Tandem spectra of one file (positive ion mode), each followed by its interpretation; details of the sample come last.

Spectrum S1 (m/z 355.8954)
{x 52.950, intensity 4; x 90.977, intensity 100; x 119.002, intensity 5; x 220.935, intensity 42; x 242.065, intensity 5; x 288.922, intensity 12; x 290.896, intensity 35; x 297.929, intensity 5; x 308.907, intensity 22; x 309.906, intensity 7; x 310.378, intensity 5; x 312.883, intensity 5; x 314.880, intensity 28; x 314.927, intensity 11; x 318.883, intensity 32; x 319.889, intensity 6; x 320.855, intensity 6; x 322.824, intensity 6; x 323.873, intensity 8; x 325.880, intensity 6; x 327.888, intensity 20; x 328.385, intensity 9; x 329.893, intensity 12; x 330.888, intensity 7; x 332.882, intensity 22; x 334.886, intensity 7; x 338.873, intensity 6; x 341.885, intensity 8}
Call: Reads as inorganic or metal-containing ion. Confidence 0.65. It comes off at 200 s.

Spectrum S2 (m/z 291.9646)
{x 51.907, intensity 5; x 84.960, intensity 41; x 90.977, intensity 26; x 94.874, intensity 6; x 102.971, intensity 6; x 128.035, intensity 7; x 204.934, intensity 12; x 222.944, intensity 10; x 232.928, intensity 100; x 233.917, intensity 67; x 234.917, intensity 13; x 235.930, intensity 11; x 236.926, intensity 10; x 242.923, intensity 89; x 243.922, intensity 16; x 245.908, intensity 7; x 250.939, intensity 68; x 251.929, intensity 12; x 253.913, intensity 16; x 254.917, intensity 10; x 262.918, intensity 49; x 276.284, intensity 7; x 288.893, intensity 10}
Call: Reads as inorganic or metal-containing ion. Confidence 0.80. It comes off at 237 s.

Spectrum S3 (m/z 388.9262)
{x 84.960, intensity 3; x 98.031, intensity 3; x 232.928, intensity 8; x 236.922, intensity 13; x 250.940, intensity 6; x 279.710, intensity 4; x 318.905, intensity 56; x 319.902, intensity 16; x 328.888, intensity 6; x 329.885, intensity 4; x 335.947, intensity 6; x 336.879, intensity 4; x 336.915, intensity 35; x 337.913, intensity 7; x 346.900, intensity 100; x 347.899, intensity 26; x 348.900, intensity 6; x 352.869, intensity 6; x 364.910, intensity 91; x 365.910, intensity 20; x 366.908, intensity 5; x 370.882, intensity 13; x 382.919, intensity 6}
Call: Reads as inorganic or metal-containing ion. Confidence 0.80. It comes off at 296 s.

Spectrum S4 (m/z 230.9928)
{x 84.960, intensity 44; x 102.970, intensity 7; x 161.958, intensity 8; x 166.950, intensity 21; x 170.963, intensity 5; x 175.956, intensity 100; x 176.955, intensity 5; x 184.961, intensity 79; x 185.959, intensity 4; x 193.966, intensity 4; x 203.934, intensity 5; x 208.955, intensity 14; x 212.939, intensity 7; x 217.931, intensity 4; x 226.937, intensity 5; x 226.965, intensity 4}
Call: Reads as inorganic or metal-containing ion. Confidence 0.80. It comes off at 305 s.

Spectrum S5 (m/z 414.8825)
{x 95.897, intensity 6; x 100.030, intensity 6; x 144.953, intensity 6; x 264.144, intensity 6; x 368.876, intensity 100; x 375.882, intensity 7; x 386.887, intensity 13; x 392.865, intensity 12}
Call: Reads as inorganic or metal-containing ion. Confidence 0.65. It comes off at 321 s.

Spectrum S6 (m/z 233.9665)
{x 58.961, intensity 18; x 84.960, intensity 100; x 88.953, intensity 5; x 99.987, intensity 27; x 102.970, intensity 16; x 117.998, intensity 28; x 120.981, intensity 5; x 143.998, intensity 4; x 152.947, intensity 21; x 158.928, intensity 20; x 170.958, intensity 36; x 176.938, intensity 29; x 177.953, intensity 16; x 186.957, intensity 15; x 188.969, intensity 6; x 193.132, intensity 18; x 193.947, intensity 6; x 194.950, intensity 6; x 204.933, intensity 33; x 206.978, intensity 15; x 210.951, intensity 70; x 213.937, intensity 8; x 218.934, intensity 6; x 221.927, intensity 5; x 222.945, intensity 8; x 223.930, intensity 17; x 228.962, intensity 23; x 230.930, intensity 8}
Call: Reads as inorganic or metal-containing ion. Confidence 0.65. It comes off at 331 s.

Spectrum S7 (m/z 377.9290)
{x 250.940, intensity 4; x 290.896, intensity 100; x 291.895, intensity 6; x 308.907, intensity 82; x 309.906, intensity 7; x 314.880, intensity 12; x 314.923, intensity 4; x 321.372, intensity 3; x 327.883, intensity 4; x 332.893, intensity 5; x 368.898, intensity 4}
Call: Reads as inorganic or metal-containing ion. Confidence 0.65. It comes off at 336 s.

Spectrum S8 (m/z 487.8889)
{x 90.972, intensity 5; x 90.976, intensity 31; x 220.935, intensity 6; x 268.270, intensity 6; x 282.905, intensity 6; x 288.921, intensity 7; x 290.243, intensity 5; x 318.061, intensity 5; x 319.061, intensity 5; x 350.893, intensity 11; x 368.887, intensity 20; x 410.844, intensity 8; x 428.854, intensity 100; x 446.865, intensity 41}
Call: Reads as inorganic or metal-containing ion. Confidence 0.80. It comes off at 341 s.

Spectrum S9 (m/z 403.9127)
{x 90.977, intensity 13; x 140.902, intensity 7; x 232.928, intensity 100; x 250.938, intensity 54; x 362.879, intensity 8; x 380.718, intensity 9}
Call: Reads as inorganic or metal-containing ion. Confidence 0.80. It comes off at 342 s.

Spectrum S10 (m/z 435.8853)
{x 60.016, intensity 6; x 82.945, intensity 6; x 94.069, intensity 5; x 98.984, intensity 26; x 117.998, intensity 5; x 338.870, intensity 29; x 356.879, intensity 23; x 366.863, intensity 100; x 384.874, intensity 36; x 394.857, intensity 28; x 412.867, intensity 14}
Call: Reads as inorganic or metal-containing ion. Confidence 0.80. It comes off at 352 s.

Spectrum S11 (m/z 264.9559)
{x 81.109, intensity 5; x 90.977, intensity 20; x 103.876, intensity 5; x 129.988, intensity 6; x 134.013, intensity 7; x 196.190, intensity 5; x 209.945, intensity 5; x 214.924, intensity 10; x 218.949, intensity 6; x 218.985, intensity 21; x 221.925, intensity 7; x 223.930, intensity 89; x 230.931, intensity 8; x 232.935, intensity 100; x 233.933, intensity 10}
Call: Reads as inorganic or metal-containing ion. Confidence 0.65. It comes off at 434 s.

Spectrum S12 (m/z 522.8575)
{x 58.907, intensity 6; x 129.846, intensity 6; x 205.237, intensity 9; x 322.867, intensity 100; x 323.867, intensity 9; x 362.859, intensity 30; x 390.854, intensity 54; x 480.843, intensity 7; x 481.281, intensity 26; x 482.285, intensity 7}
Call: Reads as inorganic or metal-containing ion. Confidence 0.65. It comes off at 538 s.

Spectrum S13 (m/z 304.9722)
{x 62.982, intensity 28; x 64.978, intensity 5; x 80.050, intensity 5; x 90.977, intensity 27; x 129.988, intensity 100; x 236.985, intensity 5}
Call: Reads as inorganic or metal-containing ion. Confidence 0.80. It comes off at 565 s.

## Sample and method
Acquired on: Q Exactive
Study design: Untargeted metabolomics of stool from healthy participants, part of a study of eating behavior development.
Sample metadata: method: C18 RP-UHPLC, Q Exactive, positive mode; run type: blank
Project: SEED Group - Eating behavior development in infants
Tags: Metabolomics
